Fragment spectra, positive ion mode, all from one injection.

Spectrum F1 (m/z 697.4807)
183.0412; 21.7 C5H12O5P+
239.2347; 9.1
241.1967; 10.4
259.2052; 23.0 C18H27O+
313.2731; 34.4 C19H37O3+
315.2325; 12.8 C21H31O2+
571.4728; 55.9 C37H63O4+
572.4752; 25.5
575.5043; 100.0 C37H67O4+
576.5086; 24.1
Identity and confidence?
Likely formula C39H69O8P ([M+H]+, ion C39H70O8P+). This scan alone may not settle the call. Elutes at 11.3 min.
Chance of each structure for C39H69O8P [M+H]+: CCC=CCC=CCC=CCC=CCCCCC(=O)OC(COC(=O)CCCCCCCCCCCCCCC)COP(=O)(O)OCC 14%; CCCCC=CCC=CCCCCCCCC(=O)OCC(COP(=O)(O)OCC)OC(=O)CCCCCCCC=CCC=CCCCC 8%; CCC=CCC=CCC=CCCCCCCCCCC(=O)OC(COC(=O)CCCCCCCC=CCCCC)COP(=O)(O)OCC 5%; CCCC=CCC=CCCCCCCCC(=O)OCC(COP(=O)(O)OCC)OC(=O)CCCCCCCC=CCC=CCCCCC 5%; CCC=CCC=CCC=CCC=CCCCCCCC(=O)OC(COC(=O)CCCCCCCCCCCCC)COP(=O)(O)OCC 4%; other 64%

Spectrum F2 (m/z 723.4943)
148.9980; 100.0 C2H7NaO4P+
467.2515; 11.5 C23H41NaO6P+
575.5031; 31.5
576.5078; 17.1
595.4730; 23.4
597.4857; 88.1
598.4895; 40.2
599.5012; 17.5 C37H68NaO4+
601.5173; 28.0 C37H70NaO4+
723.4935; 88.3 precursor
Best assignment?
[M+Na]+ of C39H73O8P; a weak lead is CCCCCC=CCC=CCCCCCCCC(=O)OCC(COP(=O)(O)OCC)OC(=O)CCCCCCCCCCCCCCC or something close to it. Likely class: Glycerophospholipids. Elutes at 11.3 min.
Chance of each structure for C39H73O8P [M+Na]+: 1-palmitoyl-2-linoleoyl-glycero-3-phosphoethanol, CCCCCC=CCC=CCCCCCCCC(=O)OC(COC(=O)CCCCCCCCCCCCCCC)COP(=O)(O)OCC 30%; CCCCCC=CCC=CCCCCCCCC(=O)OCC(COP(=O)(O)OCC)OC(=O)CCCCCCCCCCCCCCC 20%; CCCCCC=CCC=CCCCCCCCC(=O)OC(COC(=O)C(C)CCCCCCCCCCCCC)COP(=O)(O)OCC 4%; other 46%

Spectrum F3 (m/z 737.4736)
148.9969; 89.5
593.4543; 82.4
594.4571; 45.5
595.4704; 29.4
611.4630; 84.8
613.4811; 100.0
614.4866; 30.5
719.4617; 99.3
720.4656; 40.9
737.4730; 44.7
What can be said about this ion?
Mass differences fit H2O to 719.4617. Elutes at 11.3 min.

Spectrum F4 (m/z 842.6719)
262.2520; 18.7 C18H32N+
280.2639; 39.3 C18H34NO+
298.2739; 14.5 C18H36NO2+
316.2853; 8.7 C18H38NO3+
644.5974; 19.9 C42H78NO3+
662.6085; 100.0 C42H80NO4+
663.6115; 48.8
664.6174; 10.2
680.6185; 57.1 C42H82NO5+
681.6229; 28.1
Annotation?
Tentatively the lipid HexCer 42:2;O4 (C48H91NO10, [M+H]+). Elutes at 11.4 min.

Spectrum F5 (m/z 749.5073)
148.9970; 100.0 C2H7NaO4P+
167.0087; 14.6 C2H9NaO5P+
575.5016; 53.8
576.5078; 23.1
601.5206; 28.8 C39H69O4+
623.4996; 56.2
624.5010; 29.2
746.4812; 15.7
747.4901; 23.1
749.5109; 95.9 precursor
What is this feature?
Likely formula C41H75O8P ([M+Na]+, ion C41H75NaO8P+). Elutes at 11.4 min.
Chance of each structure for C41H75O8P [M+Na]+: CCCCCC=CCC=CCCCCCCCC(=O)OC(COC(=O)CCCCCCCC=CCCCCCCCC)COP(=O)(O)OCC 30%; CCCCCC=CCC=CCC=CCCCCCCC(=O)OC(COC(=O)CCCCCCCCCCCCCCC)COP(=O)(O)OCC 9%; other 61%

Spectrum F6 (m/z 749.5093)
148.9971; 100.0 C2H7NaO4P+
575.5040; 44.5
576.5110; 18.9
601.5144; 31.3
621.4806; 14.5
623.4995; 58.2
624.5042; 26.5
746.4833; 18.8
747.4891; 24.7
749.5121; 78.2 precursor
What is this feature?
Likely formula C41H75O8P ([M+Na]+, ion C41H75NaO8P+). This scan alone may not settle the call. Elutes at 11.4 min.
Chance of each structure for C41H75O8P [M+Na]+: CCCCCC=CCC=CCCCCCCCC(=O)OC(COC(=O)CCCCCCCC=CCCCCCCCC)COP(=O)(O)OCC 30%; CCCCCC=CCC=CCC=CCCCCCCC(=O)OC(COC(=O)CCCCCCCCCCCCCCC)COP(=O)(O)OCC 7%; other 63%

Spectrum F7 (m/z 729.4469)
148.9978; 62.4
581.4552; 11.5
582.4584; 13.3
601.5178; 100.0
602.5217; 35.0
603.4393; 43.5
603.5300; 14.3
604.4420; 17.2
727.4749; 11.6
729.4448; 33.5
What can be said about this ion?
Best ion formula, uncertain: C40H67NaO8P+. Elutes at 11.5 min.

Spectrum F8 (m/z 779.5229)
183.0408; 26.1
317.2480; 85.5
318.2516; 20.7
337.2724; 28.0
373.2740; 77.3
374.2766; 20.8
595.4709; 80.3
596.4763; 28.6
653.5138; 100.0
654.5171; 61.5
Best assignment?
Unknown. Elutes at 11.6 min.

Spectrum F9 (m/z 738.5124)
148.9967; 89.3
261.2203; 9.5 C18H29O+
335.2620; 13.0 C24H33N+•
465.2402; 21.3 C25H38O6P+
595.4679; 100.0 C32H68O7P+
596.4748; 42.9
597.4855; 9.6
617.4540; 92.1 C34H66O7P+
618.4494; 9.4
735.4449; 7.9
What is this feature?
Probably PE 36:5, C41H72NO8P, as [M+H]+. Elutes at 11.6 min.

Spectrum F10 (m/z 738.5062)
121.1018; 8.3 C9H13+
148.9973; 78.3
261.2193; 8.2
335.2574; 6.4 C21H35O3+
465.2363; 16.4
595.4706; 100.0
596.4742; 31.8
597.4838; 6.9
617.4528; 77.8 C34H66O7P+
618.4570; 6.4
Annotation?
Best ion formula, uncertain: C41H73NO8P+. Elutes at 11.7 min.

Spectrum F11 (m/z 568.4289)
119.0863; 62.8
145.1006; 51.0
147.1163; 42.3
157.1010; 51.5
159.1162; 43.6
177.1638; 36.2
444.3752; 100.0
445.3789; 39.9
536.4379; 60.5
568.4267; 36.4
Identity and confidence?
By mass alone: 159.1162 C12H15+, 157.1010 C12H13+, 147.1163 C11H15+, 145.1006 C11H13+, 119.0863 C9H11+. Elutes at 11.7 min.

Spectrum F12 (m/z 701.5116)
95.0849; 5.2 C7H11+
109.1030; 5.6
183.0413; 9.2 C5H12O5P+
239.2353; 6.1
263.2379; 5.7 C18H31O+
313.2744; 11.4 C19H37O3+
573.4882; 6.7 C37H65O4+
575.5023; 100.0 C37H67O4+
576.5043; 47.5
577.5106; 12.3
Which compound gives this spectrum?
Likely formula C39H73O8P ([M+H]+, ion C39H74O8P+). Likely class: Glycerophospholipids. Elutes at 11.7 min.
Chance of each structure for C39H73O8P [M+H]+: 1-palmitoyl-2-linoleoyl-glycero-3-phosphoethanol, CCCCCC=CCC=CCCCCCCCC(=O)OC(COC(=O)CCCCCCCCCCCCCCC)COP(=O)(O)OCC 30%; CCCCCC=CCC=CCCCCCCCC(=O)OCC(COP(=O)(O)OCC)OC(=O)CCCCCCCCCCCCCCC 13%; CCCCCC=CCC=CCCCCCCCC(=O)OC(COC(=O)C(C)CCCCCCCCCCCCC)COP(=O)(O)OCC 3%; other 54%

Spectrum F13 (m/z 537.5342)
281.2932; 12.8
282.2787; 100.0 C18H36NO+
283.2819; 26.4
299.3052; 25.5 C18H39N2O+
300.3096; 4.9
535.3224; 5.7
537.5363; 4.9 precursor
Annotation?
[M+H]+ of C34H68N2O2; a weak lead is N-[2-(hexadecanoylamino)ethyl]hexadecanamide, CCCCCCCCCCCCCCCC(=O)NCCNC(=O)CCCCCCCCCCCCCCC or something close to it. This scan alone may not settle the call. Elutes at 12.0 min.
Chance of each structure for C34H68N2O2 [M+H]+: N-[2-(hexadecanoylamino)ethyl]hexadecanamide, CCCCCCCCCCCCCCCC(=O)NCCNC(=O)CCCCCCCCCCCCCCC 50%; other 50%

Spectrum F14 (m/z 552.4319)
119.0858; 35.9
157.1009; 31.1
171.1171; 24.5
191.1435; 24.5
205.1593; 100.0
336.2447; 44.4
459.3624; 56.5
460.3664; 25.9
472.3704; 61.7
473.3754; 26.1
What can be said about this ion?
By mass alone: 171.1171 C13H15+, 157.1009 C12H13+, 119.0858 C9H11+. Elutes at 12.2 min.

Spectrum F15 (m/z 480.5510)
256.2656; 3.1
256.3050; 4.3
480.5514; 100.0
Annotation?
Best ion formula, uncertain: C33H70N+. Elutes at 12.2 min.

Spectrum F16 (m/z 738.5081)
121.1018; 8.5 C9H13+
148.9974; 85.7
167.0097; 8.0 C4H8O5P+
261.2219; 9.1 C18H29O+
335.2582; 6.6 C21H35O3+
465.2380; 13.5 C25H38O6P+
595.4706; 100.0
596.4760; 31.9
617.4547; 92.6 C34H66O7P+
618.4540; 7.6 C40H60NO4+
Which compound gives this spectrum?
Best ion formula, uncertain: C41H73NO8P+. Elutes at 12.2 min.

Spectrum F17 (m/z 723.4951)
121.1021; 11.2 C9H13+
148.9970; 65.5 C2H7NaO4P+
261.2224; 15.9 C18H29O+
335.2590; 18.5 C21H35O3+
575.5029; 20.9
595.4715; 100.0
596.4755; 51.2
597.4827; 51.9
598.4849; 18.7
723.4918; 49.0 precursor
Annotation?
Best ion formula, uncertain: C39H73NaO8P+. Elutes at 12.3 min.
Chance of each structure for C39H73O8P [M+Na]+: 1-palmitoyl-2-linoleoyl-glycero-3-phosphoethanol, CCCCCC=CCC=CCCCCCCCC(=O)OC(COC(=O)CCCCCCCCCCCCCCC)COP(=O)(O)OCC 27%; CCCCCC=CCC=CCCCCCCCC(=O)OCC(COP(=O)(O)OCC)OC(=O)CCCCCCCCCCCCCCC 8%; CCCCCC=CCC=CCCCCCCCC(=O)OC(COC(=O)C(C)CCCCCCCCCCCCC)COP(=O)(O)OCC 4%; CCCCCC=CCC=CCCCCCCCCCC(=O)OC(COC(=O)CCCCCCCCCCCCC)COP(=O)(O)OCC 3%; other 58%

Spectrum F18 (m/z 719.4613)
148.9975; 100.0 C2H7NaO4P+
335.2574; 12.4
571.4721; 18.9
575.5037; 35.5
593.4521; 35.5
594.4557; 16.7
595.4712; 72.6 C37H64NaO4+
596.4747; 30.4
597.4854; 55.6 C37H66NaO4+
719.4615; 49.7 precursor
What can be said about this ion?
Best ion formula, uncertain: C39H69NaO8P+. Elutes at 12.6 min.
Chance of each structure for C39H69O8P [M+Na]+: CCC=CCC=CCC=CCCCCCCCC(=O)OC(COC(=O)CCCCCCCC=CCCCCCC)COP(=O)(O)OCC 30%; other 70%

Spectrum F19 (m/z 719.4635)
148.9973; 100.0 C2H7NaO4P+
571.4745; 19.4 C37H63O4+
575.5046; 25.0
593.4541; 40.8
594.4595; 13.3
595.4719; 53.0 C37H64NaO4+
596.4724; 17.2
597.4843; 45.4 C37H66NaO4+
598.4927; 11.0 C37H67NaO4+•
719.4622; 41.6 precursor
Identity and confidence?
Best ion formula, uncertain: C39H69NaO8P+. Elutes at 12.6 min.
Chance of each structure for C39H69O8P [M+Na]+: CCC=CCC=CCC=CCCCCCCCC(=O)OC(COC(=O)CCCCCCCC=CCCCCCC)COP(=O)(O)OCC 30%; other 70%

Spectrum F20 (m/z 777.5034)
183.0421; 21.4 C5H12O5P+
317.2458; 76.3 C21H33O2+
318.2523; 28.7
335.1490; 17.6 C18H23O6+
335.2579; 34.1 C21H35O3+
373.2729; 85.4 C24H37O3+
595.4639; 17.0
597.4797; 21.6
651.4997; 100.0
652.4972; 34.1 C42H69O3P+•
Which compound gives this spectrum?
Best ion formula, uncertain: C44H74O9P+. Elutes at 12.7 min.

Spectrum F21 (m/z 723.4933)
148.9971; 56.7
183.0420; 11.0 C5H12O5P+
335.2581; 12.3 C21H35O3+
594.4595; 11.3
595.4712; 29.9
597.4872; 100.0
598.4897; 42.9
599.4955; 12.6
721.4760; 11.2
723.4929; 31.7 precursor
Annotation?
Likely formula C41H71O8P ([M+H]+, ion C41H72O8P+). Likely class: Glycerophospholipids. Another ion of the same compound would help confirm this. Elutes at 12.7 min.

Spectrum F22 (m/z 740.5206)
148.9973; 100.0
167.0081; 7.8
465.2352; 12.1
467.2512; 7.7
595.4725; 16.2
597.4874; 65.7
598.4916; 21.9
617.4523; 16.5 C34H66O7P+
619.4691; 65.7 C34H68O7P+
620.4738; 7.8
What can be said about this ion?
Best ion formula, uncertain: C41H75NO8P+. Likely class: Glycerophospholipids. Elutes at 12.8 min.

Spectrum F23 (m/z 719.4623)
148.9972; 35.3 C2H7NaO4P+
335.2594; 11.6 C21H35O3+
337.2743; 11.0 C21H37O3+
575.5045; 12.2
593.4567; 12.4
595.4723; 21.3 C37H64NaO4+
596.4742; 10.2
597.4874; 100.0 C37H66NaO4+
598.4923; 23.7
719.4628; 13.6 precursor
What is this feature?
Best ion formula, uncertain: C39H69NaO8P+. Elutes at 12.8 min.
Chance of each structure for C39H69O8P [M+Na]+: CCC=CCC=CCC=CCCCCCCCC(=O)OC(COC(=O)CCCCCCCC=CCCCCCC)COP(=O)(O)OCC 30%; other 70%

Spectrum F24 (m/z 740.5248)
148.9975; 100.0
167.0096; 8.3 C4H8O5P+
465.2372; 15.7
467.2531; 6.9 C25H40O6P+
595.4711; 17.3
597.4880; 86.6
598.4889; 20.9
617.4539; 19.3 C34H66O7P+
618.4601; 9.2
619.4698; 69.7 C34H68O7P+
Best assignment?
Best ion formula, uncertain: C41H75NO8P+. Likely class: Glycerophospholipids. Elutes at 12.8 min.

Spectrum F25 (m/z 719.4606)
148.9975; 33.0 C2H7NaO4P+
183.0416; 7.7
335.2574; 8.0
337.2725; 7.5
575.5029; 17.3
593.4507; 7.9
595.4719; 20.0 C37H64NaO4+
597.4864; 100.0 C37H66NaO4+
598.4918; 26.3
719.4565; 9.4 precursor
What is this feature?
Best ion formula, uncertain: C39H69NaO8P+. Elutes at 12.9 min.
Chance of each structure for C39H69O8P [M+Na]+: CCC=CCC=CCC=CCCCCCCCC(=O)OC(COC(=O)CCCCCCCC=CCCCCCC)COP(=O)(O)OCC 30%; other 70%

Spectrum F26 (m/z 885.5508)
547.2330; 65.4 C33H31N4O4+
548.2379; 22.6
549.2394; 5.5
579.2626; 7.2 C34H35N4O5+
606.2429; 22.2
607.2534; 100.0 C35H35N4O6+
608.2567; 44.0
609.2609; 7.9
857.5547; 5.3 C54H73N4O5+
885.5530; 71.9 precursor
Identity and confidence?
Likely formula C55H72N4O6 ([M+H]+, ion C55H73N4O6+). Likely class: Tetrapyrroles and derivatives. Elutes at 13.0 min.
Chance of each structure for C55H72N4O6 [M+H]+: C=CC1=C(C)C2=NC1=CC1=NC(=C(CC)C1=CO)C=c1[nH]c3c(c1C)C(=O)C(C(=O)OC)C=3C1=NC(=C2)C(C)C1CCC(=O)OCC=C(C)CCCC(C)CCCC(C)CCCC(C)C 30%; C=CC1=C(C)C2=NC1=CC1=NC(=CC3=NC4=C(C5=NC(=C2)C(C)C5CCC(=O)OCC=C(C)CCCC(C)CCCC(C)CCCC(C)C)C(O)(C(=O)OC)C(=O)C4=C3C)C(CC)=C1C 7%; C=CC1=C2C=C3N=C(C=c4[nH]c5c(c4C)C(=O)C(C(=O)OC)C=5C4=NC(=CC(=N2)C1=CO)C(C)C4CCC(=O)OCC=C(C)CCCC(C)CCCC(C)CCCC(C)C)C(CC)=C3C 4%; other 59%

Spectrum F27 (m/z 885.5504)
547.2339; 68.8 C33H31N4O4+
548.2354; 29.4
549.2406; 5.0
579.2584; 6.3 C34H35N4O5+
606.2462; 23.2 C35H34N4O6+•
607.2543; 100.0 C35H35N4O6+
608.2578; 38.6
609.2582; 8.0
857.5598; 3.9
885.5522; 64.5 precursor
Best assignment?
Likely formula C55H72N4O6 ([M+H]+, ion C55H73N4O6+). Likely class: Tetrapyrroles and derivatives. Elutes at 13.0 min.
Chance of each structure for C55H72N4O6 [M+H]+: C=CC1=C(C)C2=NC1=CC1=NC(=C(CC)C1=CO)C=c1[nH]c3c(c1C)C(=O)C(C(=O)OC)C=3C1=NC(=C2)C(C)C1CCC(=O)OCC=C(C)CCCC(C)CCCC(C)CCCC(C)C 30%; C=CC1=C(C)C2=NC1=CC1=NC(=CC3=NC4=C(C5=NC(=C2)C(C)C5CCC(=O)OCC=C(C)CCCC(C)CCCC(C)CCCC(C)C)C(O)(C(=O)OC)C(=O)C4=C3C)C(CC)=C1C 7%; C=CC1=C2C=C3N=C(C=c4[nH]c5c(c4C)C(=O)C(C(=O)OC)C=5C4=NC(=CC(=N2)C1=CO)C(C)C4CCC(=O)OCC=C(C)CCCC(C)CCCC(C)CCCC(C)C)C(CC)=C3C 4%; other 59%

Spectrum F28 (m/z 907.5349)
553.2209; 100.0
554.2245; 31.5
555.2238; 5.9
597.2121; 9.7 C34H30N4NaO5+
598.2115; 3.6
628.2310; 3.6
629.2372; 56.0
630.2385; 16.0
631.2483; 5.0
907.5325; 34.2 precursor
What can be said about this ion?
Best ion formula, uncertain: C55H72N4NaO6+. Elutes at 13.0 min.
Chance of each structure for C55H72N4O6 [M+Na]+: Pheophytin-b, C=Cc1c(C)c2cc3nc(c4c5[nH]c(cc6nc(cc1[nH]2)C(C=O)=C6CC)c(C)c5C(=O)C4C(=O)OC)C(CCC(=O)OCC=C(C)CCCC(C)CCCC(C)CCCC(C)C)C3C 12%; other 88%

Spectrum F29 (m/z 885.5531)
547.2343; 65.5 C33H31N4O4+
548.2372; 24.5
549.2435; 4.1
579.2621; 6.5 C34H35N4O5+
606.2462; 22.7 C35H34N4O6+•
607.2547; 100.0 C35H35N4O6+
608.2587; 40.0
609.2587; 7.0
857.5574; 4.4 C54H73N4O5+
885.5519; 57.0 precursor
Which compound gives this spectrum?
Likely formula C55H72N4O6 ([M+H]+, ion C55H73N4O6+). Likely class: Tetrapyrroles and derivatives. Elutes at 13.1 min.
Chance of each structure for C55H72N4O6 [M+H]+: C=CC1=C(C)C2=NC1=CC1=NC(=C(CC)C1=CO)C=c1[nH]c3c(c1C)C(=O)C(C(=O)OC)C=3C1=NC(=C2)C(C)C1CCC(=O)OCC=C(C)CCCC(C)CCCC(C)CCCC(C)C 30%; C=CC1=C(C)C2=NC1=CC1=NC(=CC3=NC4=C(C5=NC(=C2)C(C)C5CCC(=O)OCC=C(C)CCCC(C)CCCC(C)CCCC(C)C)C(O)(C(=O)OC)C(=O)C4=C3C)C(CC)=C1C 7%; C=CC1=C2C=C3N=C(C=c4[nH]c5c(c4C)C(=O)C(C(=O)OC)C=5C4=NC(=CC(=N2)C1=CO)C(C)C4CCC(=O)OCC=C(C)CCCC(C)CCCC(C)CCCC(C)C)C(CC)=C3C 4%; other 59%

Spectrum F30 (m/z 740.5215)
148.9974; 100.0
465.2360; 11.6
467.2542; 7.7 C25H40O6P+
595.4706; 12.0
597.4872; 97.9
598.4890; 36.3
599.4972; 7.6
617.4549; 17.9 C34H66O7P+
619.4683; 84.9 C34H68O7P+
620.4722; 8.7
Identity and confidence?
Best ion formula, uncertain: C41H75NO8P+. Likely class: Glycerophospholipids. Elutes at 13.1 min.

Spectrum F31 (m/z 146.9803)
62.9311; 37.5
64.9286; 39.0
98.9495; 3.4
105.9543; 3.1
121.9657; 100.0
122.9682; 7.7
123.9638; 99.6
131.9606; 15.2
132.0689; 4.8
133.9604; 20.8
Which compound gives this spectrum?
Reads as inorganic or metal-containing ion. Elutes at 13.1 min.

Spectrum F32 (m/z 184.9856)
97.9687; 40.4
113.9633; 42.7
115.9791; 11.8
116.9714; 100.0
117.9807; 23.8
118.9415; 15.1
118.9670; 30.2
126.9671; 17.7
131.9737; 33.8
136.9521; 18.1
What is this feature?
Reads as inorganic or metal-containing ion. This scan alone may not settle the call. Elutes at 13.3 min.

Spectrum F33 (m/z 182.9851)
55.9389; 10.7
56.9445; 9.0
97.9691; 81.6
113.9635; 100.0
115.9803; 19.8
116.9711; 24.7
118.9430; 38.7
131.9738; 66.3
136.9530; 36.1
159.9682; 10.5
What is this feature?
Reads as inorganic or metal-containing ion. Elutes at 13.5 min.

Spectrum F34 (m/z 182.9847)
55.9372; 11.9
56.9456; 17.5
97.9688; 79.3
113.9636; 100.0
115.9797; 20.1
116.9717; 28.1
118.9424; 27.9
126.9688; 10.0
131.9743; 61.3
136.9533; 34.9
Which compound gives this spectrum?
Reads as inorganic or metal-containing ion. Elutes at 13.6 min.

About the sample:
Source given for the study: food metagenome
Mass spectrometer: maXis
Preparation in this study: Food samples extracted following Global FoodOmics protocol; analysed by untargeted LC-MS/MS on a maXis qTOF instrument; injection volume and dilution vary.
Method: dilution 1x
Material: brussel sprout
Dataset: GFOP - subsets - Qemistree
